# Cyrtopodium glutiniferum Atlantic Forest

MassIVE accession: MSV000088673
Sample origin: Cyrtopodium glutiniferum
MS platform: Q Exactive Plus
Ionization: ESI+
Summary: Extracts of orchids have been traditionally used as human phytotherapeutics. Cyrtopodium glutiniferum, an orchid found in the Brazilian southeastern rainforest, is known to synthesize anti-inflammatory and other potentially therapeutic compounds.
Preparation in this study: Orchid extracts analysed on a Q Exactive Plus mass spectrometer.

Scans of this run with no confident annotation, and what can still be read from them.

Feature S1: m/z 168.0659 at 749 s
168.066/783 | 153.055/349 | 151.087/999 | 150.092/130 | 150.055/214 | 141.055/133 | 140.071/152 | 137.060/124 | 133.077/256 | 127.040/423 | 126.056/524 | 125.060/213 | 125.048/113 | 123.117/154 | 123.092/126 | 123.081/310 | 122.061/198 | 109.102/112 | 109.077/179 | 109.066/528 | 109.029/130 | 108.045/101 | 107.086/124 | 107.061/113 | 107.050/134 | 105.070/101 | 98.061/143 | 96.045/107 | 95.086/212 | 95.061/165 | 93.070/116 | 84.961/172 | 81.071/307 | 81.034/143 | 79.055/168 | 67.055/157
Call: Composition C8H10NO3+; not identified further.
Annotated peaks: m/z 168.066 precursor; m/z 150.055 C8H8NO2+ loss of H2O; m/z 141.055 C7H9O3+ loss of HCN; m/z 140.071 C7H10NO2+ loss of CO; m/z 127.040 C6H7O3+ loss of C2H3N; m/z 126.056 C6H8NO2+ loss of C2H2O; m/z 125.060 C7H9O2+ loss of HNCO; m/z 125.048 C6H7NO2+•; m/z 122.061 C7H8NO+ loss of CH2O2; m/z 109.066 C7H9O+ loss of CHNO2; m/z 109.029 C6H5O2+ loss of C2H5NO; m/z 108.045 C6H6NO+ loss of C2H4O2; m/z 107.050 C7H7O+ loss of CH3NO2; m/z 98.061 C5H8NO+ loss of C3H2O2; m/z 96.045 C5H6NO+ loss of C3H4O2; m/z 93.070 C7H9+ loss of CHNO3; m/z 81.071 C6H9+ loss of C2HNO3; m/z 81.034 C5H5O+ loss of C3H5NO2; m/z 79.055 C6H7+ loss of C2H3NO3; m/z 67.055 C5H7+

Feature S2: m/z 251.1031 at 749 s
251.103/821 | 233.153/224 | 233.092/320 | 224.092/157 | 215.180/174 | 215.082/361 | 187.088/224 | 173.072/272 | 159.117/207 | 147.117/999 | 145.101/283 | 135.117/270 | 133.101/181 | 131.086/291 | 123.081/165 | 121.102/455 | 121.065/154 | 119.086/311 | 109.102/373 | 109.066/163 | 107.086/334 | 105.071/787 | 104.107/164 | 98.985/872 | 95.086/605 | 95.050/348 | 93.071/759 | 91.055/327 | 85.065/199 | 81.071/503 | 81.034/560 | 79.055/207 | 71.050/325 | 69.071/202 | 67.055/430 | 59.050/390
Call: Best ion formula, uncertain: C12H15N2O4+.
Annotated peaks: m/z 251.103 precursor; m/z 233.092 C12H13N2O3+ loss of H2O; m/z 215.082 C12H11N2O2+ loss of 2 H2O; m/z 187.088 C11H11N2O+ loss of CH2O2 + H2O; m/z 173.072 C10H9N2O+ loss of C2H6O3; m/z 147.117 C11H15+; m/z 145.101 C11H13+; m/z 135.117 C10H15+; m/z 133.101 C10H13+; m/z 131.086 C10H11+; m/z 123.081 C8H11O+; m/z 121.102 C9H13+; m/z 121.065 C8H9O+; m/z 119.086 C9H11+; m/z 109.102 C8H13+; m/z 109.066 C7H9O+; m/z 107.086 C8H11+; m/z 105.071 C8H9+; m/z 95.086 C7H11+; m/z 95.050 C6H7O+; m/z 93.071 C7H9+; m/z 91.055 C7H7+; m/z 85.065 C5H9O+; m/z 81.071 C6H9+; m/z 81.034 C5H5O+; m/z 79.055 C6H7+; m/z 71.050 C4H7O+; m/z 69.071 C5H9+; m/z 67.055 C5H7+; m/z 59.050 C3H7O+

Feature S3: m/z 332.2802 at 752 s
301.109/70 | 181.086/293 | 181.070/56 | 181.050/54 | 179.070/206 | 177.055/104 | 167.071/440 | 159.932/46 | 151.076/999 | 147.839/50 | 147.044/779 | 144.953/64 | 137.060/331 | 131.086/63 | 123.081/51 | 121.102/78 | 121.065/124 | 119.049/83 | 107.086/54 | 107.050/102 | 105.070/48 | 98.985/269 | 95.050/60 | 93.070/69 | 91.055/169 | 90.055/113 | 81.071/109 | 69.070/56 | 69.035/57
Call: Best ion formula, uncertain: C18H38NO4+.

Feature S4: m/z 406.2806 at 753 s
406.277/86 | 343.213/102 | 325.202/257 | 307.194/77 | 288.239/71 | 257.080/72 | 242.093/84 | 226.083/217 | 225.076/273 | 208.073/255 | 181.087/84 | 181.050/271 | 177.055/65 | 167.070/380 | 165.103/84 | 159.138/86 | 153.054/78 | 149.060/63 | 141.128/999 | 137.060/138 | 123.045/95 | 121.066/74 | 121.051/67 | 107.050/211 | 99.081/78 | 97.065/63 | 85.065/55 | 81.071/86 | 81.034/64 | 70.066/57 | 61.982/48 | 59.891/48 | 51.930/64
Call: By mass alone: 165.103 C9H13N2O+, 141.128 C9H17O+, 123.045 C7H7O2+, 121.066 C8H9O+, 121.051 C5H5N4+, 107.050 C7H7O+, 99.081 C6H11O+, 97.065 C6H9O+, 85.065 C5H9O+, 81.071 C6H9+, 81.034 C5H5O+, 70.066 C4H8N+. Formula: undetermined. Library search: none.

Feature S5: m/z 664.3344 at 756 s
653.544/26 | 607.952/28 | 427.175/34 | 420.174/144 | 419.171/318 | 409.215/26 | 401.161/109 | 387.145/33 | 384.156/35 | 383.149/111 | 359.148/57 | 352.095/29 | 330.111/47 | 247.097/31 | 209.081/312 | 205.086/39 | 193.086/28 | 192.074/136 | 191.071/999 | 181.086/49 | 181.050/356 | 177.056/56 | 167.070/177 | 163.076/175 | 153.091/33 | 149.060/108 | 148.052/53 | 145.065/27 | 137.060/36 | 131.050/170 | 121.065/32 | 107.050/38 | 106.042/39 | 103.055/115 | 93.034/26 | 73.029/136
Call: By mass alone: 103.055 C8H7+, 73.029 C3H5O2+. Formula: undetermined. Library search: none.

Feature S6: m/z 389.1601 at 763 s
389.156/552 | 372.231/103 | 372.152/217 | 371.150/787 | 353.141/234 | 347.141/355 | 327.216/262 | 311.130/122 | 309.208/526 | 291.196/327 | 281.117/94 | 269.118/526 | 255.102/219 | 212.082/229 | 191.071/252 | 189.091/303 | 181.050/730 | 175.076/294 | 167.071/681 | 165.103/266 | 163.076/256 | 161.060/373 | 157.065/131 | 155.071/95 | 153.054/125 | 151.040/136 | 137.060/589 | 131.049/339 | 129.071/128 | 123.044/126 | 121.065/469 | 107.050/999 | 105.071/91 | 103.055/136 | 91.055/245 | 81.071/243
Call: Precursor loses H2O to 371.150, 2 H2O to 353.141. By mass alone: 167.071 C9H11O3+, 165.103 C9H13N2O+, 157.065 C11H9O+, 155.071 C8H11O3+, 151.040 C8H7O3+, 129.071 C10H9+, 123.044 C7H7O2+, 121.065 C8H9O+, 107.050 C7H7O+, 105.071 C8H9+, 103.055 C8H7+, 91.055 C7H7+, 81.071 C6H9+. Often a marker: 91.055 (benzyl or tropylium); isomers are possible. Formula: undetermined. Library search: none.

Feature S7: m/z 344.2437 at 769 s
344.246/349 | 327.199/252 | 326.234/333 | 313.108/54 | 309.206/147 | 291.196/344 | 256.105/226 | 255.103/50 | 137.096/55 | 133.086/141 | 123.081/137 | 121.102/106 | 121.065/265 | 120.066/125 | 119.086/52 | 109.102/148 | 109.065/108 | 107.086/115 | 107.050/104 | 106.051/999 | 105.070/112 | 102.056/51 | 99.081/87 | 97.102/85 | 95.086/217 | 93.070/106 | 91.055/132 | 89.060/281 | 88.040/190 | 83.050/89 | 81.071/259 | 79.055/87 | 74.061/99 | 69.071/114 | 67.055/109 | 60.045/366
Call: Likely formula C18H33NO5 ([M+H]+, ion C18H34NO5+).
Annotated peaks: m/z 344.246 precursor; m/z 326.234 C18H32NO4+ loss of H2O; m/z 291.196 C18H27O3+ loss of 2 H2O + NH3; m/z 137.096 C9H13O+; m/z 123.081 C8H11O+; m/z 121.102 C9H13+; m/z 121.065 C8H9O+; m/z 120.066 C4H10NO3+; m/z 119.086 C9H11+; m/z 109.102 C8H13+; m/z 109.065 C7H9O+; m/z 107.086 C8H11+; m/z 107.050 C7H7O+; m/z 106.051 C3H8NO3+; m/z 105.070 C8H9+; m/z 102.056 C4H8NO2+; m/z 99.081 C6H11O+; m/z 97.102 C7H13+; m/z 95.086 C7H11+; m/z 93.070 C7H9+; m/z 91.055 C7H7+; m/z 88.040 C3H6NO2+; m/z 83.050 C5H7O+; m/z 81.071 C6H9+; m/z 79.055 C6H7+; m/z 74.061 C3H8NO+; m/z 69.071 C5H9+; m/z 67.055 C5H7+; m/z 60.045 C2H6NO+

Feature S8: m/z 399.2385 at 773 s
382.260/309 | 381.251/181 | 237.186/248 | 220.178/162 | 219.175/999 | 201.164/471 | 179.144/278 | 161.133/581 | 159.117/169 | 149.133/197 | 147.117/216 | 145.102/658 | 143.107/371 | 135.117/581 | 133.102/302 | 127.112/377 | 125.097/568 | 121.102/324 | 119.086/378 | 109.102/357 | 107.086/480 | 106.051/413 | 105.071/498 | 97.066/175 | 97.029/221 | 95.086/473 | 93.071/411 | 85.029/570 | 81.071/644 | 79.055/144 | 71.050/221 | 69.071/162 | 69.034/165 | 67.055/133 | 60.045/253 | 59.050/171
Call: Likely formula C21H34O7 ([M+H]+, ion C21H35O7+).
Annotated peaks: m/z 237.186 C15H25O2+; m/z 219.175 C15H23O+; m/z 201.164 C15H21+; m/z 179.144 C12H19O+; m/z 161.133 C12H17+; m/z 159.117 C12H15+; m/z 149.133 C11H17+; m/z 147.117 C11H15+; m/z 145.102 C11H13+; m/z 143.107 C8H15O2+; m/z 135.117 C10H15+; m/z 133.102 C10H13+; m/z 127.112 C8H15O+; m/z 125.097 C8H13O+; m/z 121.102 C9H13+; m/z 119.086 C9H11+; m/z 109.102 C8H13+; m/z 107.086 C8H11+; m/z 105.071 C8H9+; m/z 97.066 C6H9O+; m/z 97.029 C5H5O2+; m/z 95.086 C7H11+; m/z 93.071 C7H9+; m/z 85.029 C4H5O2+; m/z 81.071 C6H9+; m/z 79.055 C6H7+; m/z 71.050 C4H7O+; m/z 69.071 C5H9+; m/z 69.034 C4H5O+; m/z 67.055 C5H7+; m/z 59.050 C3H7O+

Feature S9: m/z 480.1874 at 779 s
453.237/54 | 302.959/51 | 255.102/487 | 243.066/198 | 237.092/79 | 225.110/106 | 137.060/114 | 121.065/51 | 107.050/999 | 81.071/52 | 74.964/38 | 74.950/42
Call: By mass alone: 121.065 C8H9O+, 107.050 C7H7O+, 81.071 C6H9+. Formula: undetermined. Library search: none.

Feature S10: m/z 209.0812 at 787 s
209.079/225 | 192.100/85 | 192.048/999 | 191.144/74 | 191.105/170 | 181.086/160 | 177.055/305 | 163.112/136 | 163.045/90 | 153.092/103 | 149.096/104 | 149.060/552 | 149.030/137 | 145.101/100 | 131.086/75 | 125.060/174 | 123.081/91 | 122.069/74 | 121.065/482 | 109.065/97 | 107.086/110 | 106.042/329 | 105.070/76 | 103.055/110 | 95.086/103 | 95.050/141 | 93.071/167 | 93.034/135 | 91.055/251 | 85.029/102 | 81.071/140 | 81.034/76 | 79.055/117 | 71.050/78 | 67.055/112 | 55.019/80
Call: Composition C11H13O4+; not identified further.
Annotated peaks: m/z 181.086 C10H13O3+ loss of CO; m/z 177.055 C10H9O3+ loss of CH4O; m/z 153.092 C9H13O2+ loss of C2O2; m/z 149.060 C9H9O2+ loss of C2H4O2; m/z 131.086 C10H11+ loss of CH2O4; m/z 125.060 C7H9O2+ loss of C4H4O2; m/z 123.081 C8H11O+ loss of C3H2O3; m/z 121.065 C8H9O+ loss of C3H4O3; m/z 109.065 C7H9O+; m/z 107.086 C8H11+; m/z 106.042 C7H6O+•; m/z 105.070 C8H9+; m/z 103.055 C8H7+; m/z 95.086 C7H11+; m/z 95.050 C6H7O+; m/z 93.071 C7H9+; m/z 93.034 C6H5O+; m/z 91.055 C7H7+; m/z 85.029 C4H5O2+; m/z 81.071 C6H9+; m/z 81.034 C5H5O+; m/z 79.055 C6H7+; m/z 71.050 C4H7O+; m/z 67.055 C5H7+; m/z 55.019 C3H3O+

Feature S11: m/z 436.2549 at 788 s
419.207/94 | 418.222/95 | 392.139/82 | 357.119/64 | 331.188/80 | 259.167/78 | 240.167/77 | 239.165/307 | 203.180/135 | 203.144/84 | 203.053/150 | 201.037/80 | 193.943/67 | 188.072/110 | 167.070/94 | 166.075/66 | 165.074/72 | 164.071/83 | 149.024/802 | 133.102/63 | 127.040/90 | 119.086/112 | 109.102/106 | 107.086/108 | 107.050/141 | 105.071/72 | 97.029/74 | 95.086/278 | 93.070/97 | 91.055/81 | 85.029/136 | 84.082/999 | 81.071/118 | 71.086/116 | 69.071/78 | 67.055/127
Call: By mass alone: 133.102 C10H13+, 127.040 C6H7O3+, 119.086 C9H11+, 109.102 C8H13+, 107.086 C8H11+, 107.050 C7H7O+, 105.071 C8H9+, 97.029 C5H5O2+, 95.086 C7H11+, 93.070 C7H9+, 91.055 C7H7+, 85.029 C4H5O2+, 84.082 C5H10N+, 81.071 C6H9+, 71.086 C5H11+, 69.071 C5H9+, 67.055 C5H7+. Often a marker: 84.082 (lysine or pipecolate immonium); isomers are possible. Formula: undetermined. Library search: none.

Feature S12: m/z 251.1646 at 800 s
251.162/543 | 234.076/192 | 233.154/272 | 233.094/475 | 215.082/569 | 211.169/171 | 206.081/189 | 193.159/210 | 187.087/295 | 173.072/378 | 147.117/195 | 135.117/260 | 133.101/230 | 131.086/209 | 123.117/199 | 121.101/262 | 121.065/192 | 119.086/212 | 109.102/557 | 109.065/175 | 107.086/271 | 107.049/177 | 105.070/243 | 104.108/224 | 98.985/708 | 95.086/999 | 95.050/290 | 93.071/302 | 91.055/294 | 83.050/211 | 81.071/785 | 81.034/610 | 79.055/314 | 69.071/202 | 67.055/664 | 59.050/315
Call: Precursor loses H2O to 233.154. By mass alone: 131.086 C10H11+, 123.117 C9H15+, 121.101 C9H13+, 121.065 C8H9O+, 119.086 C9H11+, 109.102 C8H13+, 109.065 C7H9O+, 107.086 C8H11+, 107.049 C7H7O+, 105.070 C8H9+, 104.108 C5H14NO+, 95.086 C7H11+, 95.050 C6H7O+, 93.071 C7H9+, 91.055 C7H7+, 83.050 C5H7O+, 81.071 C6H9+, 81.034 C5H5O+, 79.055 C6H7+, 69.071 C5H9+, 67.055 C5H7+. Often a marker: 104.108 (choline), 91.055 (benzyl or tropylium); isomers are possible. Formula: undetermined. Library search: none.

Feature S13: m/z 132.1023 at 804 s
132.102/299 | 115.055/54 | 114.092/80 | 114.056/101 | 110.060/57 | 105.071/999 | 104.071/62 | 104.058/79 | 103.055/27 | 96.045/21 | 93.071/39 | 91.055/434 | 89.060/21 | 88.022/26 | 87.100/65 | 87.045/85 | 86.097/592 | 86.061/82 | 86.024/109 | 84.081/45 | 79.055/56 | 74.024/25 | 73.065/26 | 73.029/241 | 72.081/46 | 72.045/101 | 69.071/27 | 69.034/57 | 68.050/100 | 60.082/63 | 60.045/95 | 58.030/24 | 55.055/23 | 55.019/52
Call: Likely formula C6H13NO2 ([M+H]+, ion C6H14NO2+). Much of the strong signal is not assigned to this ion.

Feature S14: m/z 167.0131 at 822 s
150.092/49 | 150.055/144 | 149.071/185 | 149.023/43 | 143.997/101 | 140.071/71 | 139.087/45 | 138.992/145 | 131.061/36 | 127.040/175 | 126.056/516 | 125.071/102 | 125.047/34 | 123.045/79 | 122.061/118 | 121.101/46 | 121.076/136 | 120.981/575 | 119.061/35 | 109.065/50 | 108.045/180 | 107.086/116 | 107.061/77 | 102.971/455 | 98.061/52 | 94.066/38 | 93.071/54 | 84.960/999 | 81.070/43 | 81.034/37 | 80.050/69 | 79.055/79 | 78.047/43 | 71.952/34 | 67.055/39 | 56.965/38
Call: Reads as calcium adduct ion (CaC5H7N2O2+).

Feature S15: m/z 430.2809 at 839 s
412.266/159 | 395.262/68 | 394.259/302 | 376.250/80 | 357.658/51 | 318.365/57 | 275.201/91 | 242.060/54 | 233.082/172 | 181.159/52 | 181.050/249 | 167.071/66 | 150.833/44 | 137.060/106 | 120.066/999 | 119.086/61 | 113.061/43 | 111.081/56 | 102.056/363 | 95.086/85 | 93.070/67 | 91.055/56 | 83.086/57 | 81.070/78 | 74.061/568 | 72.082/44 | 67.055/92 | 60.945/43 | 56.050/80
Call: Likely formula C22H39NO7 ([M+H]+, ion C22H40NO7+).
Annotated peaks: m/z 376.250 C22H34NO4+ loss of 3 H2O; m/z 233.082 C13H13O4+; m/z 181.050 C9H9O4+; m/z 167.071 C9H11O3+; m/z 137.060 C8H9O2+; m/z 120.066 C4H10NO3+; m/z 119.086 C9H11+; m/z 113.061 C6H9O2+; m/z 111.081 C7H11O+; m/z 102.056 C4H8NO2+; m/z 95.086 C7H11+; m/z 93.070 C7H9+; m/z 91.055 C7H7+; m/z 83.086 C6H11+; m/z 81.070 C6H9+; m/z 74.061 C3H8NO+; m/z 72.082 C4H10N+; m/z 67.055 C5H7+; m/z 56.050 C3H6N+

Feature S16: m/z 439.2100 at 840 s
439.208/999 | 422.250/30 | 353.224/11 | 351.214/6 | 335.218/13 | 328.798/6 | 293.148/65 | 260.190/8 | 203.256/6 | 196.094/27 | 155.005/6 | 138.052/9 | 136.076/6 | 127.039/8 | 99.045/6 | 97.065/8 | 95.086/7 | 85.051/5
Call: By mass alone: 99.045 C5H7O2+, 97.065 C6H9O+, 95.086 C7H11+. Formula: undetermined. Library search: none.
